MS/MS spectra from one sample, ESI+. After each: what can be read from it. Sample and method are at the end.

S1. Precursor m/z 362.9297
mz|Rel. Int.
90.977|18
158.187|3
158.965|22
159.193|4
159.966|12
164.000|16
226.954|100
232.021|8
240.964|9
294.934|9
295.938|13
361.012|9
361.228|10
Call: Likely inorganic or metal-containing ion. A better scan would help confirm this. RT 594 s.

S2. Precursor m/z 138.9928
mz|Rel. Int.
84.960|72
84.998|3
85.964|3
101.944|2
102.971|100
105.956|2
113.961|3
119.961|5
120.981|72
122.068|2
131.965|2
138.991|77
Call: Reads as calcium adduct ion (CaCH7O5+). RT 600 s.

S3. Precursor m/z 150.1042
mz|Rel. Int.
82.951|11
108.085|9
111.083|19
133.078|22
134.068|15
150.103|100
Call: Ion formula probably C8H12N3+. A better scan would help confirm this. RT 597 s.

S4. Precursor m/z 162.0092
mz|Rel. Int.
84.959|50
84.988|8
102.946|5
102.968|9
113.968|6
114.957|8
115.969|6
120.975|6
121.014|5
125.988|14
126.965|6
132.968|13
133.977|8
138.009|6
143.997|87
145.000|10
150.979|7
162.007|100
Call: Likely inorganic or metal-containing ion. RT 600 s.

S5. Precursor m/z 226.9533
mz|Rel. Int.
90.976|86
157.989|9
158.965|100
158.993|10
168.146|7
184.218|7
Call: Reads as salt cluster ion (C3HO4F3Na3+). A better scan would help confirm this. RT 595 s.

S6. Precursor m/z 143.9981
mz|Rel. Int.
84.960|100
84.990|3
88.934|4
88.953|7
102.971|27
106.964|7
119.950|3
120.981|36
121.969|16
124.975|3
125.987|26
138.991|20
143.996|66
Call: Likely inorganic or metal-containing ion. RT 600 s.

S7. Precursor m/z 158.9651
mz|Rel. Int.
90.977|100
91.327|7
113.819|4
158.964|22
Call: Reads as salt cluster ion (C2H2O4Na3+). A better scan would help confirm this. RT 592 s.

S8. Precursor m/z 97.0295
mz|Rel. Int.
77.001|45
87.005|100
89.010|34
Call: Ion formula probably C5H5O2+. A better scan would help confirm this. Some main peaks are unassigned, so the spectrum may be mixed. RT 600 s.

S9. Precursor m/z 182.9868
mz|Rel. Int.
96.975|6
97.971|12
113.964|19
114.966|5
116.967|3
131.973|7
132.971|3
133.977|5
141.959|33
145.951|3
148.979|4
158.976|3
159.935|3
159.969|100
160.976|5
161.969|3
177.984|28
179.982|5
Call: Likely inorganic or metal-containing ion. RT 601 s.

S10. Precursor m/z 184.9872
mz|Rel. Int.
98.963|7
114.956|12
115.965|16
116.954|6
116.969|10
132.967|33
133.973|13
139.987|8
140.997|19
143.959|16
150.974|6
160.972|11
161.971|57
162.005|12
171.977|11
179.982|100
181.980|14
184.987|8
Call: Likely inorganic or metal-containing ion. RT 599 s.

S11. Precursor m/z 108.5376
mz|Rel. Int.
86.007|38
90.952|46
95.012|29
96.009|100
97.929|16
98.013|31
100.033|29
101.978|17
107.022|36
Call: Likely inorganic or metal-containing ion. A better scan would help confirm this. RT 601 s.

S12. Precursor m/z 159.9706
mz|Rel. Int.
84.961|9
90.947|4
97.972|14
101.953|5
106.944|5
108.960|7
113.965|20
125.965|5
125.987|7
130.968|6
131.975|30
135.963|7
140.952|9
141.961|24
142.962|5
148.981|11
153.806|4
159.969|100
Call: Likely inorganic or metal-containing ion. A better scan would help confirm this. RT 601 s.

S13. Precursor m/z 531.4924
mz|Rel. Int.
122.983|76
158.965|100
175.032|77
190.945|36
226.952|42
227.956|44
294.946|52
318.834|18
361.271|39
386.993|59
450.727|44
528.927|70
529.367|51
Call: Ion formula probably C32H64N2NaO2+. Another ion of the same compound would help confirm this. RT 584 s.

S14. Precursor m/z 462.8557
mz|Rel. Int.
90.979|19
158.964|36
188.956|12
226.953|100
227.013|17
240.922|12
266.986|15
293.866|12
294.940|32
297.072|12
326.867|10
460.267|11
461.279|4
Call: Likely inorganic or metal-containing ion. RT 596 s.

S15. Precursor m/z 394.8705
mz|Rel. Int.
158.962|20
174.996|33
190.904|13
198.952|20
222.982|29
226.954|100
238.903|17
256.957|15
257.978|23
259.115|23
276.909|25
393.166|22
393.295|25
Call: Likely inorganic or metal-containing ion. A better scan would help confirm this. RT 587 s.

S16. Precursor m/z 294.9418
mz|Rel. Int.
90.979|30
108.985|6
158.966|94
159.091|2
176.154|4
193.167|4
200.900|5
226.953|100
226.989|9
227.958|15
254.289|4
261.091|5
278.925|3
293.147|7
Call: Reads as salt cluster ion (C4O4F6Na3+). RT 597 s.

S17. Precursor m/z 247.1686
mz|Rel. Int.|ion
88.089|2|
107.078|6|
108.062|10|
124.086|100|C6H10N3+
124.109|9|
125.090|11|
148.088|10|C8H10N3+ (loss of C4H9N3)
166.112|7|
187.123|5|
189.117|7|
201.048|6|
206.096|3|
206.140|9|C10H16N5+ (loss of C2H3N)
245.143|5|
247.168|71|precursor
Call: Ion formula probably C12H19N6+. A better scan would help confirm this. RT 598 s.

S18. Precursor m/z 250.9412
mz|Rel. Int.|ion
84.962|6|
148.963|3|
158.929|5|
176.942|5|C4H2O4PS+ (loss of H3NaO3)
186.921|10|C3HNaO4PS+ (loss of CH2O2 + H2O)
191.948|3|
194.949|9|
204.934|6|C3H3NaO5PS+ (loss of CH2O2)
205.938|5|
208.914|3|
209.961|3|
214.917|11|
222.946|15|C3H5NaO6PS+ (loss of CO)
232.930|24|C4H3NaO6PS+ (loss of H2O)
233.893|3|
240.938|4|
247.917|3|
250.938|100|precursor
Call: Ion formula probably C4H5NaO7PS+. A better scan would help confirm this. RT 600 s.

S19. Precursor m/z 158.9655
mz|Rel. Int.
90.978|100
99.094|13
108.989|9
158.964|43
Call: Reads as salt cluster ion (C2H2O4Na3+). A better scan would help confirm this. RT 588 s.

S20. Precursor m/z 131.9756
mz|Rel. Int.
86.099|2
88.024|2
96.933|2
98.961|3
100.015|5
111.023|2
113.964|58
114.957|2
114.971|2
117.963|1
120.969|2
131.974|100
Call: Likely inorganic or metal-containing ion. A better scan would help confirm this. RT 601 s.

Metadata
Organism or sample type: Homo sapiens
MS platform: maXis
Method: C18 reverse phase, ESI positive, maXis
Clinical group: healthy
Material: facial skin swab
Extract: ethanol-water 1:1
Data set: Shiseido skin samples
